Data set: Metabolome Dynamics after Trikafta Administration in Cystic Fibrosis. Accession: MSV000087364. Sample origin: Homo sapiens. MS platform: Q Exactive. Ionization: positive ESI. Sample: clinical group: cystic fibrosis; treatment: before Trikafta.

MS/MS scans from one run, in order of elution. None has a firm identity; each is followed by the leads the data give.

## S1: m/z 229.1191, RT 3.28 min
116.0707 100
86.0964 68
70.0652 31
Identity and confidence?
C10H17N2O4+; most likely C10H16N2O4 as [M+H]+. No structure assigned. Class: Carboxylic acids and derivatives. Confidence 0.88.
Annotated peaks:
- 116.0707: C5H10NO2+ (loss of C5H7NO2)
- 86.0964: C5H12N+ (loss of C5H5NO4)
- 70.0652: C4H8N+ (loss of C6H9NO4)
Structure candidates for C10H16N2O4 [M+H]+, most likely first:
- Pyroglutamylvaline, CC(C)C(NC(=O)C1CCC(=O)N1)C(=O)O: 0.24
- Hydroxyprolyl-Proline, O=C(O)C1CCCN1C(=O)C1CC(O)CN1: 0.03
- CC(C)C(N)C(=O)N1C(=O)CCC1C(=O)O: 0.03
- not listed: 0.70

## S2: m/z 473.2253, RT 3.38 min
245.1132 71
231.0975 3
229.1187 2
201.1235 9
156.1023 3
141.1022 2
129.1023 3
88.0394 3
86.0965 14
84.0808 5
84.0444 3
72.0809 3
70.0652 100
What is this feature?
The ion is C20H33N4O9+. Class: Polypeptides. This scan alone may not settle the call. Confidence 0.97.
Annotated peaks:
- 245.1132: C10H17N2O5+
- 201.1235: C9H17N2O3+
- 86.0965: C5H12N+
- 84.0808: C5H10N+
- 70.0652: C4H8N+

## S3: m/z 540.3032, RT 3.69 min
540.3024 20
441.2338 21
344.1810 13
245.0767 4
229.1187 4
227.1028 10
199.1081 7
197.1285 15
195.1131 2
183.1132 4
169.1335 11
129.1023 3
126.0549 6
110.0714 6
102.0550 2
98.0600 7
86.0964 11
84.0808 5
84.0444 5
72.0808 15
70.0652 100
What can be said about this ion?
C25H42N5O8+; most likely C25H41N5O8 as [M+H]+. No structure assigned. Confidence 0.72.
Annotated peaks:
- 540.3024: C25H42N5O8+ precursor
- 441.2338: C20H33N4O7+ (loss of C5H9NO)
- 344.1810: C15H26N3O6+ (loss of C10H16N2O2)
- 245.0767: C9H13N2O6+
- 229.1187: C10H17N2O4+
- 227.1028: C10H15N2O4+
- 199.1081: C9H15N2O3+
- 197.1285: C10H17N2O2+
- 183.1132: C9H15N2O2+
- 169.1335: C9H17N2O+
- 126.0549: C6H8NO2+
- 110.0714: C5H8N3+
- 98.0600: C5H8NO+
- 86.0964: C5H12N+
- 84.0808: C5H10N+
- 84.0444: C4H6NO+
- 72.0808: C4H10N+
- 70.0652: C4H8N+

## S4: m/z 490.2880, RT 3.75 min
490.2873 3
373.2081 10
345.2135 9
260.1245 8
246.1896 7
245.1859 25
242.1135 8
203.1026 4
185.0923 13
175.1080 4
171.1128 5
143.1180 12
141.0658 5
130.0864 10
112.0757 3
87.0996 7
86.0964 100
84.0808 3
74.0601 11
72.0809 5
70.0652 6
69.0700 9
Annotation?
C21H40N5O8+; most likely C21H39N5O8 as [M+H]+. No structure assigned. Confidence 0.85.
Annotated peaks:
- 490.2873: C21H40N5O8+ precursor
- 373.2081: C16H29N4O6+ (loss of C5H11NO2)
- 345.2135: C15H29N4O5+ (loss of C6H11NO3)
- 260.1245: C10H18N3O5+
- 245.1859: C12H25N2O3+
- 242.1135: C10H16N3O4+
- 185.0923: C8H13N2O3+
- 171.1128: C8H15N2O2+
- 143.1180: C7H15N2O+
- 141.0658: C6H9N2O2+
- 130.0864: C6H12NO2+
- 86.0964: C5H12N+
- 74.0601: C3H8NO+
- 72.0809: C4H10N+
- 70.0652: C4H8N+
- 69.0700: C5H9+

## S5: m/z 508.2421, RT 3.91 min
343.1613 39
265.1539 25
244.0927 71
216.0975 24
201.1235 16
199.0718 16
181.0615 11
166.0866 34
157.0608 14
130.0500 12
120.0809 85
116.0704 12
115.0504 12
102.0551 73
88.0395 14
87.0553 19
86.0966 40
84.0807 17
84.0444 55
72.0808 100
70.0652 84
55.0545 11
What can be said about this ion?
C23H34N5O8+; most likely C23H33N5O8 as [M+H]+. No structure assigned. Confidence 0.73.
Annotated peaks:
- 343.1613: C14H23N4O6+ (loss of C9H11NO2)
- 244.0927: C9H14N3O5+
- 216.0975: C8H14N3O4+
- 201.1235: C9H17N2O3+
- 199.0718: C8H11N2O4+
- 181.0615: C8H9N2O3+
- 166.0866: C9H12NO2+
- 157.0608: C6H9N2O3+
- 130.0500: C5H8NO3+
- 120.0809: C8H10N+
- 116.0704: C5H10NO2+
- 115.0504: C4H7N2O2+
- 102.0551: C4H8NO2+
- 88.0395: C3H6NO2+
- 87.0553: C3H7N2O+
- 86.0966: C5H12N+
- 84.0807: C5H10N+
- 84.0444: C4H6NO+
- 72.0808: C4H10N+
- 70.0652: C4H8N+
- 55.0545: C4H7+

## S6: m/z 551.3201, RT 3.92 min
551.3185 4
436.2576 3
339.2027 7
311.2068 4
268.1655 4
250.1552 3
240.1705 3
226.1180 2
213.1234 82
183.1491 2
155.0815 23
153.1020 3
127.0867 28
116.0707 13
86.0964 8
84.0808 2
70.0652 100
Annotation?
Best ion formula, uncertain: C26H43N6O7+. Confidence 0.72.
Annotated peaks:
- 551.3185: C26H43N6O7+ precursor
- 339.2027: C16H27N4O4+
- 268.1655: C13H22N3O3+
- 213.1234: C10H17N2O3+
- 155.0815: C7H11N2O2+
- 127.0867: C6H11N2O+
- 116.0707: C5H10NO2+
- 86.0964: C5H12N+
- 70.0652: C4H8N+

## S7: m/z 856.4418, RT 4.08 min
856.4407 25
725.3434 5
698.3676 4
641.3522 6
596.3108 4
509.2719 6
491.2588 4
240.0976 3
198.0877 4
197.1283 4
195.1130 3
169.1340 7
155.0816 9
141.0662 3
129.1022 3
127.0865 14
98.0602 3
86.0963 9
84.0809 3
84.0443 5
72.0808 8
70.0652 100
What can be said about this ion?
Low-mass fragments fit 169.1340 C9H17N2O+, 155.0816 C7H11N2O2+, 127.0865 C6H11N2O+, 86.0963 C5H12N+, 84.0443 C4H6NO+, 72.0808 C4H10N+, 70.0652 C4H8N+. Possible markers: 70.0652 (proline immonium). No confident formula. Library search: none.

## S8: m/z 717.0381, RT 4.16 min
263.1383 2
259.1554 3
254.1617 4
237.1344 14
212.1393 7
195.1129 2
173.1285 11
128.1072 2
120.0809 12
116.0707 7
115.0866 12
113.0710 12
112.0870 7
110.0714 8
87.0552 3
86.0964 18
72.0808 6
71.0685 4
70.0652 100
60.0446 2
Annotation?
Low-mass fragments fit 173.1285 C8H17N2O2+, 120.0809 C8H10N+, 116.0707 C5H10NO2+, 115.0866 C5H11N2O+, 113.0710 C5H9N2O+, 112.0870 C5H10N3+, 110.0714 C5H8N3+, 86.0964 C5H12N+, 72.0808 C4H10N+, 70.0652 C4H8N+. Possible markers: 86.0964 (leucine or isoleucine immonium), 70.0652 (proline immonium). No confident formula. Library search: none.
